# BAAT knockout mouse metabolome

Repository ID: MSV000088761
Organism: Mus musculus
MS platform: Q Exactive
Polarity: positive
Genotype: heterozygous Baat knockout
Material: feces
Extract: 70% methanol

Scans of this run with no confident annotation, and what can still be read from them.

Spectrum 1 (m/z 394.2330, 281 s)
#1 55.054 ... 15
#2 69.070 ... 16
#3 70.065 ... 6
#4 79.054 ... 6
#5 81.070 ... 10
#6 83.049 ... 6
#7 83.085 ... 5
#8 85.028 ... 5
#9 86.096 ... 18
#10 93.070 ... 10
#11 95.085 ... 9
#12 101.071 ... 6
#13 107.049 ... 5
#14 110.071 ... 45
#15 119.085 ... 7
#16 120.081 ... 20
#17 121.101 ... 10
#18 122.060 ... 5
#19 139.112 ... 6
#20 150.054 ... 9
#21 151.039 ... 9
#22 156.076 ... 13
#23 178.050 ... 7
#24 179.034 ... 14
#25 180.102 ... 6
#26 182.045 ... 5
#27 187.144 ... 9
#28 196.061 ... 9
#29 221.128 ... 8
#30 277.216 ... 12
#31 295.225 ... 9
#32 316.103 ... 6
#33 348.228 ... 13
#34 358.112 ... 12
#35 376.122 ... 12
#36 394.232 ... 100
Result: Precursor loses CH2O2 to 348.228. Candidate ion formulas, none certain: C20H32N3O5+ (score 0.86, explains 90%). The first would be C20H31N3O5 as [M+H]+. Assuming C20H32N3O5+: fragments: 348.228 C19H30N3O3+, 277.216 C18H29O2+, 221.128 C12H17N2O2+, 196.061 C9H10NO4+, 187.144 C9H19N2O2+, 182.045 C8H8NO4+, 180.102 C10H14NO2+, 179.034 C9H7O4+, 178.050 C9H8NO3+, 156.076 C6H10N3O2+, 151.039 C8H7O3+, 150.054 C8H8NO2+, 139.112 C9H15O+, 122.060 C7H8NO+, 121.101 C9H13+, 120.081 C8H10N+, 119.085 C9H11+, 110.071 C5H8N3+, 107.049 C7H7O+, 101.071 C4H9N2O+, 95.085 C7H11+, 93.070 C7H9+, 86.096 C5H12N+, 85.028 C4H5O2+, 83.085 C6H11+, 83.049 C5H7O+, 81.070 C6H9+, 79.054 C6H7+, 70.065 C4H8N+, 69.070 C5H9+, 55.054 C4H7+. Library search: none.

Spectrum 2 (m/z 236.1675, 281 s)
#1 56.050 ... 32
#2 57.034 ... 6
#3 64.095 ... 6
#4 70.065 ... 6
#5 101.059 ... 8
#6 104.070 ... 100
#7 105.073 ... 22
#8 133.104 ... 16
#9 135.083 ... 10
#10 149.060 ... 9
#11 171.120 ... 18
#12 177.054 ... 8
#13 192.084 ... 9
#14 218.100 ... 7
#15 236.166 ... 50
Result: Candidate ion formulas, none certain: C11H26NO2S+ (score 0.83, explains 74%). The first would be C11H25NO2S as [M+H]+. Assuming C11H26NO2S+: peaks explained: 171.120 C10H19S+, 135.083 C6H15OS+, 133.104 C7H17S+, 104.070 C4H10NO2+, 101.059 C5H9O2+, 70.065 C4H8N+, 57.034 C3H5O+, 56.050 C3H6N+. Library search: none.

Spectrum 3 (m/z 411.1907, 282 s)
#1 72.081 ... 5 C4H10N+
#2 89.038 ... 5 C7H5+
#3 89.107 ... 3
#4 91.064 ... 2
#5 117.033 ... 22 C8H5O+
#6 119.049 ... 11 C8H7O+
#7 145.028 ... 57 C9H5O2+
#8 147.044 ... 58 C9H7O2+ coumaroyl acylium
#9 149.059 ... 8 C9H9O2+
#10 177.054 ... 100 C10H9O3+ feruloyl acylium
#11 218.119 ... 4
#12 235.144 ... 28 C13H19N2O2+
#13 261.123 ... 2
#14 265.154 ... 23 C14H21N2O3+
#15 291.133 ... 3
#16 411.189 ... 7 C23H27N2O5+ precursor
Result: [M+H]+ of C23H26N2O5, probably COc1cc(C=CC(=O)NCCCCNC(=O)C=Cc2ccc(O)cc2)ccc1O.
Structure candidates for C23H26N2O5 [M+H]+, most likely first: COc1cc(C=CC(=O)NCCCCNC(=O)C=Cc2ccc(O)cc2)ccc1O (0.73) | Coumaroyl feruloylputrescine, COc1cc(C=CC(=O)N(CCCCN)C(=O)C=Cc2ccc(O)cc2)ccc1O (0.04) | something else (0.23)

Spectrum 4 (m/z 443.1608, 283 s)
#1 57.070 ... 18 C4H9+
#2 58.065 ... 5 C3H8N+
#3 70.065 ... 5 C4H8N+
#4 72.045 ... 5 C3H6NO+
#5 72.081 ... 24 C4H10N+
#6 84.081 ... 6 C5H10N+
#7 85.065 ... 13 C5H9O+
#8 86.096 ... 9 C5H12N+
#9 88.021 ... 7 C3H6NS+
#10 89.039 ... 3
#11 99.055 ... 8 C4H7N2O+
#12 105.069 ... 4 C8H9+
#13 114.037 ... 4
#14 117.034 ... 23 C8H5O+
#15 124.076 ... 3
#16 130.086 ... 4
#17 132.048 ... 8 C5H10NOS+
#18 137.060 ... 10 C8H9O2+
#19 142.086 ... 13 C7H12NO2+
#20 145.028 ... 71 C9H5O2+
#21 148.112 ... 24 C10H14N+
#22 149.060 ... 8 C9H9O2+
#23 149.115 ... 8
#24 159.058 ... 10 C6H11N2OS+
#25 177.054 ... 100 C10H9O3+
#26 184.097 ... 8 C9H14NO3+
#27 235.143 ... 6 C13H19N2O2+
#28 243.116 ... 7 C11H19N2O2S+
#29 250.144 ... 9 C14H20NO3+
#30 261.125 ... 21
#31 267.170 ... 45 C14H23N2O3+
#32 345.184 ... 59 C16H29N2O4S+ (H3PO4 lost)
#33 359.105 ... 10
#34 443.160 ... 5 C16H32N2O8PS+ precursor
Result: C16H32N2O8PS+; most likely C16H31N2O8PS as [M+H]+. No structure assigned. This scan alone may not settle the call.

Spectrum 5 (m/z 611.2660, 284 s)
#1 55.054 ... 12 C4H7+
#2 70.065 ... 24 C4H8N+
#3 72.081 ... 6 C4H10N+
#4 86.096 ... 20 C5H12N+
#5 95.085 ... 9 C7H11+
#6 105.070 ... 9 C8H9+
#7 107.085 ... 9 C8H11+
#8 108.011 ... 8 C2H6NO2S+
#9 119.085 ... 8 C9H11+
#10 126.022 ... 89 C2H8NO3S+
#11 143.085 ... 7 C11H11+
#12 145.100 ... 10 C11H13+
#13 157.101 ... 18 C12H13+
#14 169.101 ... 10 C13H13+
#15 183.116 ... 15 C14H15+
#16 185.132 ... 11 C14H17+
#17 197.132 ... 11 C15H17+
#18 199.148 ... 11 C15H19+
#19 208.063 ... 28 C7H14NO4S+
#20 209.132 ... 15
#21 211.147 ... 12 C16H19+
#22 223.147 ... 11
#23 225.164 ... 10 C17H21+
#24 227.142 ... 13 C16H19O+
#25 229.158 ... 7 C16H21O+
#26 235.148 ... 15
#27 253.157 ... 17
#28 261.163 ... 7
#29 317.226 ... 22
#30 335.236 ... 69
#31 353.246 ... 13
#32 460.250 ... 52 C23H40O7S+•
#33 478.261 ... 100
#34 496.272 ... 28
#35 514.282 ... 74 C26H44NO7S+ (H3NO3S lost)
#36 531.307 ... 20 C26H47N2O7S+ (SO3 lost)
Result: C26H47N2O10S2+; most likely C26H43NO10S2 as [M+NH4]+. No structure assigned.
Structure candidates for C26H43NO10S2 [M+NH4]+, most likely first: CC(CCC(=O)NCCS(=O)(=O)O)C1CCC2C3C(=O)CC4CC(OS(=O)(=O)O)CCC4(C)C3CC(O)C12C (in silico) (0.06) | CC(CCC(=O)NCCS(=O)(=O)O)C1CCC2C3C(OS(=O)(=O)O)CC4CC(=O)CCC4(C)C3CC(O)C12C (in silico) (0.04) | something else (0.90)

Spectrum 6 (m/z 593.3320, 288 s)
#1 55.054 ... 3
#2 83.085 ... 3
#3 120.081 ... 3
#4 121.088 ... 3
#5 136.076 ... 13 C8H10NO+
#6 164.070 ... 15 C9H10NO2+
#7 180.102 ... 5 C10H14NO2+
#8 211.123 ... 15 C14H15N2+
#9 212.130 ... 9
#10 225.138 ... 12 C15H17N2+
#11 226.146 ... 2
#12 269.128 ... 5 C16H17N2O2+
#13 270.136 ... 8
#14 271.144 ... 9 C16H19N2O2+
#15 283.144 ... 6 C17H19N2O2+
#16 285.159 ... 39 C17H21N2O2+
#17 343.164 ... 56 C19H23N2O4+
#18 344.172 ... 100 C19H24N2O4+•
#19 345.173 ... 3
#20 468.248 ... 16 C26H34N3O5+
#21 469.256 ... 11
#22 593.332 ... 91 C33H45N4O6+ precursor
Result: C33H45N4O6+; most likely C33H44N4O6 as [M+H]+. No structure assigned.
Structure candidates for C33H44N4O6 [M+H]+, most likely first: CCC1=C(C)C(CC2=NC(=Cc3[nH]c(CC4NC(=O)C(C)C4CC)c(C)c3CCC(=O)O)C(CCC(=O)O)=C2C)NC1=O (in silico) (0.17) | something else (0.83)

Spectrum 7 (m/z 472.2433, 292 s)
#1 86.096 ... 16 C5H12N+
#2 91.054 ... 2
#3 108.044 ... 4 C6H6NO+
#4 120.081 ... 4
#5 121.088 ... 4
#6 124.075 ... 12 C7H10NO+
#7 138.091 ... 9 C8H12NO+
#8 168.065 ... 6 C8H10NO3+
#9 180.102 ... 100 C10H14NO2+
#10 194.063 ... 8
#11 227.176 ... 3
#12 245.186 ... 3
#13 303.170 ... 25 C17H23N2O3+
#14 303.201 ... 3
#15 342.129 ... 7
#16 347.159 ... 28 C18H23N2O5+
#17 472.241 ... 8 C25H34N3O6+ precursor
Result: Best ion formula, uncertain: C25H34N3O6+. This ion alone may not settle the call.

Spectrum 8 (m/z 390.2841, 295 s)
#1 56.050 ... 3
#2 58.065 ... 13 C3H8N+
#3 67.054 ... 2
#4 69.070 ... 2
#5 70.065 ... 3
#6 74.060 ... 3
#7 81.070 ... 3
#8 85.064 ... 2
#9 86.060 ... 47 C4H8NO+
#10 86.096 ... 10 C5H12N+
#11 91.060 ... 2
#12 104.070 ... 100 C4H10NO2+
#13 105.931 ... 2
#14 109.101 ... 4 C8H13+
#15 120.080 ... 2
#16 123.080 ... 4 C8H11O+
#17 129.173 ... 2
#18 139.111 ... 2
#19 146.117 ... 4
#20 172.115 ... 3
#21 204.159 ... 13 C10H22NO3+
#22 217.136 ... 8
#23 245.076 ... 2
#24 245.133 ... 3
#25 276.179 ... 10 C13H26NO5+
#26 291.195 ... 6 C18H27O3+ (C2H13NO3 lost)
#27 299.950 ... 2
#28 301.218 ... 3
#29 309.206 ... 3
#30 327.214 ... 7
#31 390.283 ... 26 C20H40NO6+ precursor
Result: Best ion formula, uncertain: C20H40NO6+. This scan alone may not settle the call.

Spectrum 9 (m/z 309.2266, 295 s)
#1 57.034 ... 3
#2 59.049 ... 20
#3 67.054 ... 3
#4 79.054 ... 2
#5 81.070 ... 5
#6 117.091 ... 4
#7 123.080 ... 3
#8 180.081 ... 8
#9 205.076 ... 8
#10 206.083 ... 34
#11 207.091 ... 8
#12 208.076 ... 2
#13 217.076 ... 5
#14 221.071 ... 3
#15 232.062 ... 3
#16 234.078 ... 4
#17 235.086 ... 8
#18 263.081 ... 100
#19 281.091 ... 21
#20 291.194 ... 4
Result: Best ion formula, uncertain: C15H33O6+. Some main peaks are unassigned, so the spectrum may be mixed.

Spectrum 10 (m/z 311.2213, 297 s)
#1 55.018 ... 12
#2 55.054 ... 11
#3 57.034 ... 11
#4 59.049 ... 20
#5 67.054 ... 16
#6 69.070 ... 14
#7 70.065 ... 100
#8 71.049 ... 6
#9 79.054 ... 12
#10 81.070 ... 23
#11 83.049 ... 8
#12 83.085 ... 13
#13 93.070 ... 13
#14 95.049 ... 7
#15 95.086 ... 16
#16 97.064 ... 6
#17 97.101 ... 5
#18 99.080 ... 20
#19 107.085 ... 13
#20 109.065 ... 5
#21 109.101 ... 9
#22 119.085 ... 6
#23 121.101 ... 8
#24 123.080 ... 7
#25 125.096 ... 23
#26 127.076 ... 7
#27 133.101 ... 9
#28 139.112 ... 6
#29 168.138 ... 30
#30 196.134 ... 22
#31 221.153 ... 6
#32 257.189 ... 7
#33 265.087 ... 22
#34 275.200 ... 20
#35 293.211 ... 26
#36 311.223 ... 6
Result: Precursor loses H2O to 293.211, 2 H2O to 275.200. Fragments with one fitting formula: 139.112 C9H15O+, 133.101 C10H13+, 127.076 C7H11O2+, 125.096 C8H13O+, 123.080 C8H11O+, 121.101 C9H13+, 119.085 C9H11+, 109.101 C8H13+, 109.065 C7H9O+, 107.085 C8H11+, 99.080 C6H11O+, 97.064 C6H9O+, 95.086 C7H11+, 95.049 C6H7O+, 93.070 C7H9+, 83.085 C6H11+, 83.049 C5H7O+, 81.070 C6H9+, 79.054 C6H7+, 71.049 C4H7O+, 70.065 C4H8N+, 69.070 C5H9+, 67.054 C5H7+, 59.049 C3H7O+, 57.034 C3H5O+, 55.054 C4H7+, 55.018 C3H3O+. Formula: undetermined. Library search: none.

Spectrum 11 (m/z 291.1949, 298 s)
#1 55.054 ... 18 C4H7+
#2 57.034 ... 16 C3H5O+
#3 67.054 ... 19 C5H7+
#4 69.070 ... 9 C5H9+
#5 71.049 ... 8 C4H7O+
#6 79.054 ... 24 C6H7+
#7 81.070 ... 29 C6H9+
#8 83.085 ... 12 C6H11+
#9 91.064 ... 9
#10 93.070 ... 25 C7H9+
#11 95.049 ... 10 C6H7O+
#12 95.085 ... 18 C7H11+
#13 105.070 ... 20 C8H9+
#14 106.065 ... 13
#15 107.049 ... 11 C7H7O+
#16 107.085 ... 20 C8H11+
#17 109.065 ... 15 C7H9O+
#18 117.070 ... 8 C9H9+
#19 119.085 ... 17 C9H11+
#20 121.065 ... 14 C8H9O+
#21 121.101 ... 11 C9H13+
#22 123.080 ... 14 C8H11O+
#23 131.086 ... 12 C10H11+
#24 133.064 ... 8 C9H9O+
#25 135.080 ... 7 C9H11O+
#26 145.101 ... 15 C11H13+
#27 147.117 ... 9 C11H15+
#28 149.096 ... 18 C10H13O+
#29 159.117 ... 9 C12H15+
#30 161.097 ... 10 C11H13O+
#31 166.086 ... 100
#32 171.117 ... 7 C13H15+
#33 219.137 ... 10 C14H19O2+ (C4H8O lost)
#34 255.174 ... 7 C18H23O+ (2 H2O lost)
#35 273.184 ... 40 C18H25O2+ (H2O lost)
#36 291.195 ... 100 C18H27O3+ precursor
Result: The ion is C18H27O3+.

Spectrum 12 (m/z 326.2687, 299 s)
#1 55.054 ... 22 C4H7+
#2 56.050 ... 7 C3H6N+
#3 57.070 ... 13 C4H9+
#4 59.049 ... 35 C3H7O+
#5 60.045 ... 13 C2H6NO+
#6 67.042 ... 5
#7 67.054 ... 17 C5H7+
#8 69.070 ... 14 C5H9+
#9 79.054 ... 12 C6H7+
#10 80.049 ... 7 C5H6N+
#11 81.070 ... 27 C6H9+
#12 82.065 ... 64 C5H8N+
#13 83.049 ... 5 C5H7O+
#14 83.085 ... 13 C6H11+
#15 91.062 ... 5
#16 93.070 ... 15 C7H9+
#17 94.065 ... 16 C6H8N+
#18 95.049 ... 9 C6H7O+
#19 95.085 ... 13 C7H11+
#20 97.101 ... 16 C7H13+
#21 105.069 ... 7 C8H9+
#22 107.085 ... 11 C8H11+
#23 109.064 ... 5 C7H9O+
#24 109.101 ... 5 C8H13+
#25 110.060 ... 8 C6H8NO+
#26 112.076 ... 11 C6H10NO+
#27 117.091 ... 10 C6H13O2+
#28 119.086 ... 7 C9H11+
#29 133.101 ... 5 C10H13+
#30 145.101 ... 6 C11H13+
#31 181.160 ... 7
#32 278.247 ... 7 C18H32NO+ (CH4O2 lost)
#33 290.248 ... 10 C19H32NO+ (2 H2O lost)
#34 308.258 ... 100 C19H34NO2+ (H2O lost)
#35 309.226 ... 5
#36 326.269 ... 12 C19H36NO3+ precursor
Result: A weak lead: SPB 19:3;O3, C19H35NO3, [M+H]+.

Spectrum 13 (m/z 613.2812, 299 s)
#1 55.054 ... 6 C4H7+
#2 81.070 ... 10 C6H9+
#3 86.096 ... 5 C5H12N+
#4 93.070 ... 8 C7H9+
#5 95.085 ... 8 C7H11+
#6 105.070 ... 8 C8H9+
#7 107.085 ... 11 C8H11+
#8 119.085 ... 7 C9H11+
#9 121.101 ... 4
#10 126.022 ... 62 C2H8NO3S+
#11 131.085 ... 4 C10H11+
#12 133.101 ... 8 C10H13+
#13 143.085 ... 6 C11H11+
#14 145.101 ... 8 C11H13+
#15 147.117 ... 5 C11H15+
#16 157.101 ... 10 C12H13+
#17 159.117 ... 10 C12H15+
#18 161.132 ... 5 C12H17+
#19 169.101 ... 4 C13H13+
#20 171.116 ... 8 C13H15+
#21 183.117 ... 6 C14H15+
#22 185.132 ... 10 C14H17+
#23 199.148 ... 12 C15H19+
#24 208.063 ... 12 C7H14NO4S+
#25 209.132 ... 21
#26 211.148 ... 5 C16H19+
#27 213.163 ... 11 C16H21+
#28 227.143 ... 14 C16H19O+
#29 227.179 ... 7 C17H23+
#30 241.195 ... 6 C18H25+
#31 319.241 ... 21
#32 337.252 ... 34
#33 462.266 ... 100
#34 480.277 ... 50
#35 498.288 ... 40
#36 516.297 ... 18 C26H46NO7S+ (H3NO3S lost)
Result: The ion is C26H49N2O10S2+.

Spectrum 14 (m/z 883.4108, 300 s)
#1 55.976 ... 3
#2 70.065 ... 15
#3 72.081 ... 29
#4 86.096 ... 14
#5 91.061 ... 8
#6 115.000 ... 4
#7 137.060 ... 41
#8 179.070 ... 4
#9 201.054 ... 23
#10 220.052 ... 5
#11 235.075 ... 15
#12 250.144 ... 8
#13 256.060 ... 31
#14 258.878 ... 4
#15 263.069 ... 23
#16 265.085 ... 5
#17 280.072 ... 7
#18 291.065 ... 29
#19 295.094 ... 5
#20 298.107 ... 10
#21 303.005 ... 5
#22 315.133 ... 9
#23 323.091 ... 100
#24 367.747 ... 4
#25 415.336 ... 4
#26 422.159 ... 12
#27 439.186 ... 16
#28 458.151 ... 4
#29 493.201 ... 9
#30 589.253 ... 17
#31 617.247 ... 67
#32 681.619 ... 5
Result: Fragments with one fitting formula: 137.060 C8H9O2+, 86.096 C5H12N+, 72.081 C4H10N+, 70.065 C4H8N+. Formula: undetermined. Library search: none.

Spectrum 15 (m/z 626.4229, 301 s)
#1 69.070 ... 5 C5H9+
#2 70.065 ... 40 C4H8N+
#3 86.096 ... 100 C5H12N+
#4 91.057 ... 7
#5 103.095 ... 6
#6 115.086 ... 24 C5H11N2O+
#7 120.081 ... 6 C8H10N+
#8 157.134 ... 14 C8H17N2O+
#9 185.128 ... 8 C9H17N2O2+
#10 199.181 ... 7 C11H23N2O+
#11 216.134 ... 9 C9H18N3O3+
#12 223.122 ... 7 C15H15N2+
#13 227.175 ... 9 C12H23N2O2+
#14 247.256 ... 7
#15 298.211 ... 7
#16 626.425 ... 70 C30H56N7O7+ precursor
Result: Best ion formula, uncertain: C30H56N7O7+. Likely class: Carboxylic acids and derivatives.

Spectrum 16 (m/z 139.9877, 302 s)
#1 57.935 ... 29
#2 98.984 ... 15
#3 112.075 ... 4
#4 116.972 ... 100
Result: Likely inorganic or metal-containing ion.
